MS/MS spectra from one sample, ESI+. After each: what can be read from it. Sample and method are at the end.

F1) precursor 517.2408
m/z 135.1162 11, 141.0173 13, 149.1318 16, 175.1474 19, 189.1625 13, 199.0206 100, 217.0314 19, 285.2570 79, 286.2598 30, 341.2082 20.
Ion C26H38NaO9+, likely [M+Na]+ of C26H38O9; structure open. This scan alone may not settle the call. Confidence 0.89. Observed at 5.1 min.
Peak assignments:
m/z 341.2082 C20H30NaO3+
m/z 285.2570 C21H33+
m/z 217.0314 C6H10NaO7+
m/z 199.0206 C6H8NaO6+
m/z 189.1625 C14H21+
m/z 175.1474 C13H19+
m/z 149.1318 C11H17+
m/z 141.0173 C6H5O4+
m/z 135.1162 C10H15+

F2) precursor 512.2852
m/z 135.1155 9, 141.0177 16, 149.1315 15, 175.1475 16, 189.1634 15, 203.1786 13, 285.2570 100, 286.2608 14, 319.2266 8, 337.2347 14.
Ion C26H42NO9+, likely [M+NH4]+ of C26H38O9; structure open. This scan alone may not settle the call. Confidence 0.83. Observed at 5.1 min.
Peak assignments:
m/z 337.2347 C20H33O4+
m/z 319.2266 C20H31O3+
m/z 285.2570 C21H33+
m/z 203.1786 C15H23+
m/z 189.1634 C14H21+
m/z 175.1475 C13H19+
m/z 149.1315 C11H17+
m/z 141.0177 C6H5O4+
m/z 135.1155 C10H15+

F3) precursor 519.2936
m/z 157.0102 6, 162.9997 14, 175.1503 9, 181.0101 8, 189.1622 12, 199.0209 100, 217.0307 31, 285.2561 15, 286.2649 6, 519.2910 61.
[M+Na]+ of C27H44O8; probably Pregnanediol glucuronide, CC(O)C1CCC2C3CCC4CC(OC5OC(C(=O)O)C(O)C(O)C5O)CCC4(C)C3CCC12C or a near isomer. Class: Steroids and steroid derivatives. Confidence 0.71. Observed at 5.1 min.
Peak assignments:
m/z 519.2910 C27H44NaO8+ (precursor)
m/z 285.2561 C21H33+
m/z 217.0307 C6H10NaO7+
m/z 199.0209 C6H8NaO6+
m/z 189.1622 C14H21+
m/z 181.0101 C6H6NaO5+
m/z 162.9997 C6H4NaO4+
m/z 157.0102 C4H6NaO5+
Possible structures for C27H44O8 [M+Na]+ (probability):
71% Pregnanediol glucuronide, CC(O)C1CCC2C3CCC4CC(OC5OC(C(=O)O)C(O)C(O)C5O)CCC4(C)C3CCC12C
29% something else

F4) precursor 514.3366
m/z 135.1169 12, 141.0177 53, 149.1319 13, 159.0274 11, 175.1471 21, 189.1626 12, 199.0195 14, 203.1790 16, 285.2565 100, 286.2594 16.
[M+NH4]+ of C27H44O8; a weak lead is Pregnanediol glucuronide, CC(O)C1CCC2C3CCC4CC(OC5OC(C(=O)O)C(O)C(O)C5O)CCC4(C)C3CCC12C or something close to it. Class: Steroids and steroid derivatives. Confidence 0.55. Observed at 5.1 min.
Peak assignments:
m/z 285.2565 C21H33+
m/z 203.1790 C15H23+
m/z 189.1626 C14H21+
m/z 175.1471 C13H19+
m/z 159.0274 C6H7O5+
m/z 149.1319 C11H17+
m/z 141.0177 C6H5O4+
m/z 135.1169 C10H15+
Possible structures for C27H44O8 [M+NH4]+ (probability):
55% Pregnanediol glucuronide, CC(O)C1CCC2C3CCC4CC(OC5OC(C(=O)O)C(O)C(O)C5O)CCC4(C)C3CCC12C
4% CC(O)C1CCC2C3CCC4CC(OC5C(O)OC(C(=O)O)C(O)C5O)CCC4(C)C3CCC12C
3% CC1CC2CC(OC3OC(C(=O)O)C(O)C(O)C3O)CCC2(C)C2CCC3(C)C(CCC3(C)O)C12
3% CC(OC1OC(C(=O)O)C(O)C(O)C1O)C1CCC2C3CCC4CC(O)CCC4(C)C3CCC12C (in silico)
35% something else

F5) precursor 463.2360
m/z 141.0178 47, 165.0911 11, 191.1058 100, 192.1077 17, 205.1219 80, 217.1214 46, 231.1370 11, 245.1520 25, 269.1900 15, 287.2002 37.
Small ions: 165.0911 C10H13O2+. No confident formula. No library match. Observed at 5.4 min.

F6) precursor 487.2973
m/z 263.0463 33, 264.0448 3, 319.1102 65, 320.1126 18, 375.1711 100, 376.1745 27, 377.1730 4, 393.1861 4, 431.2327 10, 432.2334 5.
[M+H]+ of C29H43O4P; best candidate, uncertain: CC(C)(C)c1cc2c(c(C(C)(C)C)c1)OP(=O)(O)Oc1c(cc(C(C)(C)C)cc1C(C)(C)C)C2. This scan alone may not settle the call. Confidence 0.53. Observed at 7.7 min.
Peak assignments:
m/z 431.2327 C25H36O4P+ (loss of C4H8)
m/z 375.1711 C21H28O4P+
m/z 263.0463 C13H12O4P+
Possible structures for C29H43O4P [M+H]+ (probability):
53% CC(C)(C)c1cc2c(c(C(C)(C)C)c1)OP(=O)(O)Oc1c(cc(C(C)(C)C)cc1C(C)(C)C)C2
47% something else

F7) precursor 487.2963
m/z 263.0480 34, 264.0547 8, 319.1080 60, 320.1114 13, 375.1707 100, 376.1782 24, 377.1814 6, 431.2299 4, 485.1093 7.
[M+H]+ of C29H43O4P; best candidate, uncertain: CC(C)(C)c1cc2c(c(C(C)(C)C)c1)OP(=O)(O)Oc1c(cc(C(C)(C)C)cc1C(C)(C)C)C2. Class: Organic phosphoric acids and derivatives. Confidence 0.58. Observed at 7.9 min.
Peak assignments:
m/z 376.1782 C21H29O4P+•
m/z 375.1707 C21H28O4P+
m/z 319.1080 C17H20O4P+
Possible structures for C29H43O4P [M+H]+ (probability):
58% CC(C)(C)c1cc2c(c(C(C)(C)C)c1)OP(=O)(O)Oc1c(cc(C(C)(C)C)cc1C(C)(C)C)C2
42% something else

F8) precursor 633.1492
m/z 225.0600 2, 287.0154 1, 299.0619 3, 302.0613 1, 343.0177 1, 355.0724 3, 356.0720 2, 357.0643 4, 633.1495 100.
Reads as siloxane background ion. Confidence 0.95. Observed at 9.1 min.

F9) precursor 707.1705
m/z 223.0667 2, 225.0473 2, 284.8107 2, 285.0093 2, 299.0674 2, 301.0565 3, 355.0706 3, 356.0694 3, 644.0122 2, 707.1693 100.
Reads as siloxane background ion. This scan alone may not settle the call. Confidence 0.93. Observed at 9.6 min.

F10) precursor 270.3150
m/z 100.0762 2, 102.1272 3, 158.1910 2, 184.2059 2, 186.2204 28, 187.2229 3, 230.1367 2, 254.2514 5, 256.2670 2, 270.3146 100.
Ion formula C18H40N+; adduct and structure open. Class: Organonitrogen compounds. This scan alone may not settle the call. Confidence 0.97. Observed at 12.2 min.
Peak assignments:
m/z 270.3146 C18H40N+ (precursor)
m/z 186.2204 C12H28N+ (loss of C6H12)
m/z 184.2059 C12H26N+ (loss of C6H14)
m/z 102.1272 C6H16N+

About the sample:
Sample origin: Homo sapiens
Acquired on: maXis
Study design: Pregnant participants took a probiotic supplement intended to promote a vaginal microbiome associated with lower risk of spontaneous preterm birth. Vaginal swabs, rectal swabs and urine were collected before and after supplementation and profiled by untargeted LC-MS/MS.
Clinical group: pregnant
Treatment: before probiotic supplement
Material: urine
Method: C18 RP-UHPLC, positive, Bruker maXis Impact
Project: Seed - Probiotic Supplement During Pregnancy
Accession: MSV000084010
